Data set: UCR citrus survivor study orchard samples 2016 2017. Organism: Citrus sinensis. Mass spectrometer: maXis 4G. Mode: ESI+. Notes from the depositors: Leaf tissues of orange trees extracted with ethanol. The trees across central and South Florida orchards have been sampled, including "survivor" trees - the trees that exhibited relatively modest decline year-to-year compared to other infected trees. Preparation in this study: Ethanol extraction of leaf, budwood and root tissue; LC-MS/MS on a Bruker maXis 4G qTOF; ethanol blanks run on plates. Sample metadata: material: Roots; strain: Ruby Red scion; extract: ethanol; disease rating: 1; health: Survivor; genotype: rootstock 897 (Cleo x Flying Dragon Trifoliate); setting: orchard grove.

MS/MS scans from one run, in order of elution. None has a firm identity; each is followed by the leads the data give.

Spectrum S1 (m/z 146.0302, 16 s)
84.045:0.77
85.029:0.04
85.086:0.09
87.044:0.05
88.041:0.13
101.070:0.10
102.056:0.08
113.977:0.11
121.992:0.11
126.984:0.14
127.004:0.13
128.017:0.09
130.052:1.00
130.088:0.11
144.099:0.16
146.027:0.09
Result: Small ions: 88.041 C3H6NO2+. Formula: undetermined. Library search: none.

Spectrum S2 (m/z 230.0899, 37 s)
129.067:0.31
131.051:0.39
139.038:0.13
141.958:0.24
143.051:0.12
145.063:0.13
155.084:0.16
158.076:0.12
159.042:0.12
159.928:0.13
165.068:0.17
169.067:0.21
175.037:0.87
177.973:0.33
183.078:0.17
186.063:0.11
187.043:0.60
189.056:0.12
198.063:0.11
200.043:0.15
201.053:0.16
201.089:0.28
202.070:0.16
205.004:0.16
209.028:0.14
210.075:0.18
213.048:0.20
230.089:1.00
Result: Best ion formula, uncertain: C14H13O3+. What was isolated is the M+1 isotope of that ion.

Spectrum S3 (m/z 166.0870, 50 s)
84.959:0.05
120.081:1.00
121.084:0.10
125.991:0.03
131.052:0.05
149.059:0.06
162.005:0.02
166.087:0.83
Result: Ion C9H12NO2+, likely [M+H]+ of C9H11NO2; structure open. A better scan would help confirm this. Estimated probability 0.84.
Chance of each structure for C9H11NO2 [M+H]+: Phenylalanine, NC(Cc1ccccc1)C(=O)O, p=0.13; none of these, p=0.87
Peaks: 120.081 C8H10N+ loss of CH2O2; 149.059 C9H9O2+ loss of NH3; 166.087 precursor
